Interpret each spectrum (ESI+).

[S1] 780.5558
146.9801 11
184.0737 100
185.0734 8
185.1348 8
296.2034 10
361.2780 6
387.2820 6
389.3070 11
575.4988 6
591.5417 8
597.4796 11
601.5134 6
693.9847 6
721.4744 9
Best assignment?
Ion C44H79NO8P+, likely [M+H]+ of C44H78NO8P; structure open. A better scan would help confirm this. (p = 0.77). Retention time: 432 s.
Peak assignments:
  m/z 721.4744 C41H70O8P+ loss of C3H9N
  m/z 601.5134 C39H69O4+
  m/z 597.4796 C32H70O7P+
  m/z 575.4988 C37H67O4+
  m/z 389.3070 C28H39N+•

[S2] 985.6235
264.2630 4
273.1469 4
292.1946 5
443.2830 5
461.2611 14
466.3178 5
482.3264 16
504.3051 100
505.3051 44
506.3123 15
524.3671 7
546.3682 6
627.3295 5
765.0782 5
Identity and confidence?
Best ion formula, uncertain: C46H96N2NaO14P2+. (p = 0.78). Retention time: 443 s.

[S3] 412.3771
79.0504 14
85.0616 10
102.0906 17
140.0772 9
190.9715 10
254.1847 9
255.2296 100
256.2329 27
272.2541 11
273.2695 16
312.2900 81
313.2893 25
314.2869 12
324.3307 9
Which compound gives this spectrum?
Best ion formula, uncertain: C25H50NO3+. A better scan would help confirm this. Retention time: 427 s.

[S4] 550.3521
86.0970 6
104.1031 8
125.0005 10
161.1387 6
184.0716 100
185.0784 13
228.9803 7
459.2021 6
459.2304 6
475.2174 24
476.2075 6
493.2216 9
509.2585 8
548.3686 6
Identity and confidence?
Ion C27H53NO8P+, likely [M+H]+ of C27H52NO8P; structure open. A better scan would help confirm this. (p = 0.79). Retention time: 430 s.

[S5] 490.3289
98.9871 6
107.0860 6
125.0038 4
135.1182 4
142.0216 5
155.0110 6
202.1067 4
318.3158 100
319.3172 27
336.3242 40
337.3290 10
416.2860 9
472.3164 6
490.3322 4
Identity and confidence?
Composition C25H49NO6P+; not identified further. A better scan would help confirm this. Retention time: 434 s.

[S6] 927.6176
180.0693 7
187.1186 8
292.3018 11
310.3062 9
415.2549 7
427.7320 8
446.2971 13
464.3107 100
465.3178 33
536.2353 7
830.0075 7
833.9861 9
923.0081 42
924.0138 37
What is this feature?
Best ion formula, uncertain: C46H93N2O12P2+. This ion alone may not settle the call. (p = 0.74). Retention time: 424 s.
Peak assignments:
  m/z 536.2353 C20H44NO11P2+
  m/z 465.3178 C27H45O6+
  m/z 464.3107 C23H47NO6P+

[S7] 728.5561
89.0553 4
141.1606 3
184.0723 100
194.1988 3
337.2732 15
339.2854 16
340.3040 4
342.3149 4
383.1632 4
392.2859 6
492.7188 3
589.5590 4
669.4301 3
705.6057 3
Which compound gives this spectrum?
Best ion formula, uncertain: C41H79NO7P+. Likely class: Glycerophospholipids. (p = 0.74). Retention time: 433 s.
Peak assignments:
  m/z 337.2732 C21H37O3+

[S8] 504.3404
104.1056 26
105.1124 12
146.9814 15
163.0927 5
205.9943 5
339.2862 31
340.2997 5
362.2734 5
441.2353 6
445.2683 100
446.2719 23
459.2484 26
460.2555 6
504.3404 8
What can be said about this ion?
Tentatively the lipid LPC O-16:0 (C24H52NO6P, [M+Na]+). (p = 0.56). Retention time: 413 s.
Peak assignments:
  m/z 504.3404 C24H52NNaO6P+ precursor
  m/z 445.2683 C21H43NaO6P+ loss of C3H9N
  m/z 146.9814 C2H5NaO4P+
  m/z 104.1056 C5H14NO+

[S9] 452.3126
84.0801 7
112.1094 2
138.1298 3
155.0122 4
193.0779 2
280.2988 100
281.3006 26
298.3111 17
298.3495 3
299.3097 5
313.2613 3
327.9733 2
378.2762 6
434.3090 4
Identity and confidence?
Best ion formula, uncertain: C22H47NO6P+. A better scan would help confirm this. (p = 0.90). Retention time: 434 s.
Peak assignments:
  m/z 378.2762 C19H41NO4P+ loss of C3H6O2
  m/z 280.2988 C19H38N+
  m/z 84.0801 C5H10N+

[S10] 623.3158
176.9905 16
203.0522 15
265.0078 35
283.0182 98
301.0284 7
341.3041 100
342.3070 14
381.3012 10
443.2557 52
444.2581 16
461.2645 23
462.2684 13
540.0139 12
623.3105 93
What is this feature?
Likely the lipid LPI 18:0 (C27H53O12P, [M+Na]+). (p = 0.70). Retention time: 436 s.
Peak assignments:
  m/z 623.3105 C27H53NaO12P+ precursor
  m/z 461.2645 C23H42O7P+
  m/z 341.3041 C21H41O3+
  m/z 301.0284 C6H15NaO10P+
  m/z 283.0182 C6H13NaO9P+
  m/z 203.0522 C6H12NaO6+
  m/z 176.9905 C3H7NaO5P+

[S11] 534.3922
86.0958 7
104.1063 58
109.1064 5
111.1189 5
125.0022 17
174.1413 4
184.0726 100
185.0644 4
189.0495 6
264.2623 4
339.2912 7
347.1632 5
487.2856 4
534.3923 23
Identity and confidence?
Ion C28H57NO6P+, likely [M+H]+ of C28H56NO6P; structure open. A better scan would help confirm this. (p = 0.77). Retention time: 433 s.
Peak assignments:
  m/z 534.3923 C28H57NO6P+ precursor
  m/z 104.1063 C5H14NO+
  m/z 86.0958 C5H12N+

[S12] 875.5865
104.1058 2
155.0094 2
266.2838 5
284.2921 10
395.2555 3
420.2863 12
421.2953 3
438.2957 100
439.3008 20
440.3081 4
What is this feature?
Best ion formula, uncertain: C42H89N2O12P2+. This ion alone may not settle the call. (p = 0.78). Retention time: 413 s.
Peak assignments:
  m/z 284.2921 C18H38NO+
  m/z 266.2838 C18H36N+

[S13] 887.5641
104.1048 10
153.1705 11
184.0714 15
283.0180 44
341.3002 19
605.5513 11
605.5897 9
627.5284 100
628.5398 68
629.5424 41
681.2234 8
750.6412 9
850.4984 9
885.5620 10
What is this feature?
Tentatively the lipid PI 38:4 (C47H83O13P, [M+H]+). (p = 0.58). Retention time: 421 s.
Peak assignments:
  m/z 628.5398 C41H72O4+•
  m/z 627.5284 C41H71O4+

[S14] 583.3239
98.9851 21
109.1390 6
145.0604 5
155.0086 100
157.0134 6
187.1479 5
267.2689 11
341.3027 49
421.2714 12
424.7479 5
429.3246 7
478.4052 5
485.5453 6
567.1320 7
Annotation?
Best ion formula, uncertain: C27H52O11P+. A better scan would help confirm this. (p = 0.72). Retention time: 436 s.
Peak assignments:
  m/z 341.3027 C21H41O3+
  m/z 187.1479 C14H19+
  m/z 155.0086 C3H8O5P+

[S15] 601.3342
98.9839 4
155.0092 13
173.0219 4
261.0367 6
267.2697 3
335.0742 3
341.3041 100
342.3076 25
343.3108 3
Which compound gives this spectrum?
Tentatively the lipid LPI 18:0 (C27H53O12P, [M+H]+). (p = 0.70). Retention time: 435 s.
Peak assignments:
  m/z 341.3041 C21H41O3+
  m/z 155.0092 C3H8O5P+

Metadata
Source: Homo sapiens
Mass spectrometer: maXis
Clinical group: cystic fibrosis
Extract: ethyl acetate and methanol
Method: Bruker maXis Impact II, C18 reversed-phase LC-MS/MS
Material: sputum
Data set: Longitudinal CF Sputum Samples
